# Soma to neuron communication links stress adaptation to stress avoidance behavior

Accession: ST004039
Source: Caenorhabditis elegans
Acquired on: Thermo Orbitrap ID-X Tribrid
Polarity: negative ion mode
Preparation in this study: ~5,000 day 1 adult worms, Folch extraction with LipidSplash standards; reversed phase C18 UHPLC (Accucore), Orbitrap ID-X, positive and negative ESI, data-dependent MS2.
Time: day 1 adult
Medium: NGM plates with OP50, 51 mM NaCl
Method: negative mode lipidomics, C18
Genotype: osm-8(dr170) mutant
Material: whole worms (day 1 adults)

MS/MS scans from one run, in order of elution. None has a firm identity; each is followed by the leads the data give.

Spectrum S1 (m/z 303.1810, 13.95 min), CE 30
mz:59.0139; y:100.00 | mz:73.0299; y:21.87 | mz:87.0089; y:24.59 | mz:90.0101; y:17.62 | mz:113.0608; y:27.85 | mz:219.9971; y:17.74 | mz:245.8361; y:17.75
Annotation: Tentative composition C15H27O6-. (p = 0.62) The spectrum may be mixed.
Assigned peaks: 113.0608: C6H9O2- loss of C9H18O4; 87.0089: C3H3O3-; 73.0299: C3H5O2-; 59.0139: C2H3O2-

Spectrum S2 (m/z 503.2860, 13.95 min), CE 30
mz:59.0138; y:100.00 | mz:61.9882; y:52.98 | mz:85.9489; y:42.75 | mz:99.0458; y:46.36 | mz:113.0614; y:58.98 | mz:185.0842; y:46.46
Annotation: Tentative composition C25H43O10-. Another ion of the same compound would help confirm this. (p = 0.65) The spectrum may be mixed.
Assigned peaks: 113.0614: C6H9O2-; 99.0458: C5H7O2-; 59.0138: C2H3O2-

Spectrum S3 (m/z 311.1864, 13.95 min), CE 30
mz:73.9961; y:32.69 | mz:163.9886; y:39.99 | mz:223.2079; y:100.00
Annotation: Composition C17H27O5-; not identified further. A better scan would help confirm this. The spectrum may be mixed.

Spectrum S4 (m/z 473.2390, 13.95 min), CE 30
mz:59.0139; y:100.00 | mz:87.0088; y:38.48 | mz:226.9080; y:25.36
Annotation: Tentative composition C23H37O10-. A better scan would help confirm this. (p = 0.77) The spectrum may be mixed.
Assigned peaks: 87.0088: C3H3O3-; 59.0139: C2H3O2-

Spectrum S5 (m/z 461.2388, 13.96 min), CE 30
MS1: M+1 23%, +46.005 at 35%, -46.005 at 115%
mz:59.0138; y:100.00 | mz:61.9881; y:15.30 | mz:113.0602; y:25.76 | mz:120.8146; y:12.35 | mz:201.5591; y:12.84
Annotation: Tentative composition C22H37O10-. (p = 0.87).
Assigned peaks: 113.0602: C6H9O2-; 59.0138: C2H3O2-

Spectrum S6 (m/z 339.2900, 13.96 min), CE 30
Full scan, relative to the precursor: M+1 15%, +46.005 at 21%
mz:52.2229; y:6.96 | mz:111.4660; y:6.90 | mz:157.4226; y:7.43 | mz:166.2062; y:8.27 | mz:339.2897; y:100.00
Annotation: Composition C21H39O3-; not identified further. A better scan would help confirm this.

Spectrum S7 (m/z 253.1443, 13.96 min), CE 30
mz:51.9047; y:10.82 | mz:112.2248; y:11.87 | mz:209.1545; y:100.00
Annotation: C14H21O4-; most likely C14H22O4 as [M-H]-. No structure assigned. (p = 0.95) The spectrum may be mixed.
Assigned peaks: 209.1545: C13H21O2- loss of CO2

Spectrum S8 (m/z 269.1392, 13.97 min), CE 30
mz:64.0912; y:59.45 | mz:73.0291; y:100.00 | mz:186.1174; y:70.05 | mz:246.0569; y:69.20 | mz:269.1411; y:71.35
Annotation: Tentative composition C14H21O5-. The spectrum may be mixed.

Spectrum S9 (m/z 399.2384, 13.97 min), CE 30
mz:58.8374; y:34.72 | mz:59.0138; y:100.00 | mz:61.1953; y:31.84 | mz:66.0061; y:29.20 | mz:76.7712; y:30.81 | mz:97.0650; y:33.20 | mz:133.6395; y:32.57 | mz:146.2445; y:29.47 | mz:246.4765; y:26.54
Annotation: Composition C21H35O7-; not identified further. A better scan would help confirm this. Much of the strong signal is not assigned to this ion. The spectrum may be mixed.

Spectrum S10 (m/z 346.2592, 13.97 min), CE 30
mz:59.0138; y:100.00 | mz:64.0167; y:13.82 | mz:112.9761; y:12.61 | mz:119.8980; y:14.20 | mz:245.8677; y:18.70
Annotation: Tentative composition C18H36NO5-. (p = 0.85).
Assigned peaks: 59.0138: C2H3O2-

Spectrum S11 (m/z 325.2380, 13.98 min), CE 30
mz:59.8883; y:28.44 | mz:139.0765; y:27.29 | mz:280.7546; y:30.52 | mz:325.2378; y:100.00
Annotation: Tentative composition C19H33O4-. A better scan would help confirm this. The spectrum may be mixed.

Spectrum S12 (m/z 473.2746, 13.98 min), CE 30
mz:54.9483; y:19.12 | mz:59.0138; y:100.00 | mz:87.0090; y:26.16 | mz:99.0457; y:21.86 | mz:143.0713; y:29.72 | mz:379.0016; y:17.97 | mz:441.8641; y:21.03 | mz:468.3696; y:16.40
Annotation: Ranked ion formulas (unconfirmed): C24H41O9- 0.78. If C24H41O9-: fragment formulas: 143.0713 C7H11O3-, 99.0457 C5H7O2-, 87.0090 C3H3O3-, 59.0138 C2H3O2-. The spectrum may be mixed.

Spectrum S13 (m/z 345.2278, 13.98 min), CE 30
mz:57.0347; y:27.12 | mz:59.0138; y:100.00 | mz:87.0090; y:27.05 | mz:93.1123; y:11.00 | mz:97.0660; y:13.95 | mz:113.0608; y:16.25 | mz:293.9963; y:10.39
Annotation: Tentative composition C18H33O6-. (p = 0.85) The spectrum may be mixed.
Assigned peaks: 113.0608: C6H9O2-; 97.0660: C6H9O-; 87.0090: C3H3O3-; 59.0138: C2H3O2-; 57.0347: C3H5O-

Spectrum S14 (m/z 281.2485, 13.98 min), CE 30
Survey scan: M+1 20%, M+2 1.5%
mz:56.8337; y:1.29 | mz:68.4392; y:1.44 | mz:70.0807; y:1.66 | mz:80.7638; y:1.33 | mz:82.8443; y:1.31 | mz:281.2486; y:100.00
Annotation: Tentative composition C18H33O2-. Another ion of the same compound would help confirm this.

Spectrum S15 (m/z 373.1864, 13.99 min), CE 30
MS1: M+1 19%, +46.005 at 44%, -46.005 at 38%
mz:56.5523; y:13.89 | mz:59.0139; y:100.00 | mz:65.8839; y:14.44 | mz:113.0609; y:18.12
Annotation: Composition C18H29O8-; not identified further. (p = 0.95).
Assigned peaks: 113.0609: C6H9O2-; 59.0139: C2H3O2-

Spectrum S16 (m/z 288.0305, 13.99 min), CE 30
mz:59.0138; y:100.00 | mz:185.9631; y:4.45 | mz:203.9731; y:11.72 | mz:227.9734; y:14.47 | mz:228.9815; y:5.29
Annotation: Ranked ion formulas (unconfirmed): C11H12Cl2N3O2- 0.62. If right, neutral C11H13Cl2N3O2, [M-H]-. If C11H12Cl2N3O2-: assigned ions: 227.9734 C8H4Cl2N3O-, 203.9731 C6H4Cl2N3O-, 185.9631 C6H2Cl2N3-, 59.0138 C2H3O2-. The spectrum may be mixed.

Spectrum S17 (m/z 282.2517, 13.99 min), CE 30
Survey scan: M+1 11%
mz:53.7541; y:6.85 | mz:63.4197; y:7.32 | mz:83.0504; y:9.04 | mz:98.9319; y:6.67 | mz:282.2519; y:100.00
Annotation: Tentative composition C18H33O2-. The selected precursor is its M+1 isotope peak.

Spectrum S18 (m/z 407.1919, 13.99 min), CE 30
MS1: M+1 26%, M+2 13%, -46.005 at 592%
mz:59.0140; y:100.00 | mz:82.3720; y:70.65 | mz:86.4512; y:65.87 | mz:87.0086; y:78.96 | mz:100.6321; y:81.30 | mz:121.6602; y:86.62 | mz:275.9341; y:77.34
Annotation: Tentative composition C18H31O10-. Much of the strong signal is not assigned to this ion.

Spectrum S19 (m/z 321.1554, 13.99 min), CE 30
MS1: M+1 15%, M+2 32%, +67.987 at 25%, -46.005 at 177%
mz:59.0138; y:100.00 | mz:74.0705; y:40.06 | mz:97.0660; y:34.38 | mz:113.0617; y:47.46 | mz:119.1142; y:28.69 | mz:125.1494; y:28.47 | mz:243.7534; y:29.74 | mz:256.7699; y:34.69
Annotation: Tentative composition C14H25O8-. (p = 0.59).
Assigned peaks: 113.0617: C6H9O2-; 97.0660: C6H9O-; 59.0138: C2H3O2-

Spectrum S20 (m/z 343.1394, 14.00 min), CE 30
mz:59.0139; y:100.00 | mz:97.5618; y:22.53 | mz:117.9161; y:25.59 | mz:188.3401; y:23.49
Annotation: Composition C16H23O8-; not identified further. A better scan would help confirm this. (p = 0.94) The spectrum may be mixed.
Assigned peaks: 59.0139: C2H3O2-

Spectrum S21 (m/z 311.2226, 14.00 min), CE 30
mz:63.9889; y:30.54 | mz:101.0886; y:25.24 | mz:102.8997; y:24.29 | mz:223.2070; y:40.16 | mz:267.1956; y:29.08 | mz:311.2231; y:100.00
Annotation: Tentative composition C18H31O4-. The spectrum may be mixed.

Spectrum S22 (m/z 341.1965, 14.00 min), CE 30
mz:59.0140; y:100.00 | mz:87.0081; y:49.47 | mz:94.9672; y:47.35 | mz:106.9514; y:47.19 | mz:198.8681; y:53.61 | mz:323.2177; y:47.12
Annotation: Tentative composition C18H29O6-. The spectrum may be mixed.

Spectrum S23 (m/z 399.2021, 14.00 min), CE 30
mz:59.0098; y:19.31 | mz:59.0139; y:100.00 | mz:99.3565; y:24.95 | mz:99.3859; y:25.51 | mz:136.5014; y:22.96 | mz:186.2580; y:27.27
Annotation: Composition C20H31O8-; not identified further. A better scan would help confirm this. Much of the strong signal is not assigned to this ion. The spectrum may be mixed.

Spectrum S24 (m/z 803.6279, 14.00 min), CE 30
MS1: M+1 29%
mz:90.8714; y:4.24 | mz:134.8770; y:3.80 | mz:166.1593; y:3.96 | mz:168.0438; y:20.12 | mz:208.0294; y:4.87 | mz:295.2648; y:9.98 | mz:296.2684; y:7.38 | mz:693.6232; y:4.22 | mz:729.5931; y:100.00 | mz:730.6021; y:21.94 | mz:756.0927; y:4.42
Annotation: C44H88N2O8P-; most likely C42H85N2O6P as [M+CH3COO]-. No structure assigned. Class: Sphingolipids. (p = 0.73).
Assigned peaks: 729.5931: C41H82N2O6P- loss of C3H6O2; 295.2648: C19H35O2-; 168.0438: C4H11NO4P-

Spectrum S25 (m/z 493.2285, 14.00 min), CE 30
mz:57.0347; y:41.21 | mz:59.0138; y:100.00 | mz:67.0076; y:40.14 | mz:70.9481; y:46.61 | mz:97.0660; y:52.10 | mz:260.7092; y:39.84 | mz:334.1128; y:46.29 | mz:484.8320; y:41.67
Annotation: Composition C22H37O12-; not identified further. Another ion of the same compound would help confirm this. The spectrum may be mixed.

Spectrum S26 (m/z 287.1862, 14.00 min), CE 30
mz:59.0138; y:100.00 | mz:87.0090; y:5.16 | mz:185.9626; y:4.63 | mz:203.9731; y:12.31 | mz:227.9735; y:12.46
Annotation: Tentative composition C15H27O5-. Another ion of the same compound would help confirm this. (p = 0.73) The spectrum may be mixed.
Assigned peaks: 87.0090: C3H3O3-; 59.0138: C2H3O2-

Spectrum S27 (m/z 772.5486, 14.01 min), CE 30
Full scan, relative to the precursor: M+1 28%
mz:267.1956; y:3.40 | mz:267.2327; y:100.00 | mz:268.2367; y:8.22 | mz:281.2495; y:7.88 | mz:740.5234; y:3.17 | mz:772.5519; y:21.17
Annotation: C42H79NO9P-; most likely C42H80NO9P as [M-H]-. No structure assigned. (p = 0.88).
Assigned peaks: 772.5519: precursor; 281.2495: C18H33O2-; 267.2327: C17H31O2-

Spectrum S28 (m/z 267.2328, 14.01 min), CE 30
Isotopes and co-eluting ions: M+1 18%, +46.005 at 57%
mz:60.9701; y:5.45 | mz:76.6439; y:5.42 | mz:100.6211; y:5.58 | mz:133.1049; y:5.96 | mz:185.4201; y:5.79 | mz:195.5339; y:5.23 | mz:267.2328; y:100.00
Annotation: Composition C17H31O2-; not identified further. Possibly formed in the source.

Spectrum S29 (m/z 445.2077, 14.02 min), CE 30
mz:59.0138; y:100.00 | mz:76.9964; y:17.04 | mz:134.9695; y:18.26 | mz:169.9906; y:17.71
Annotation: Tentative composition C21H33O10-. A better scan would help confirm this. (p = 0.87) The spectrum may be mixed.
Assigned peaks: 59.0138: C2H3O2-
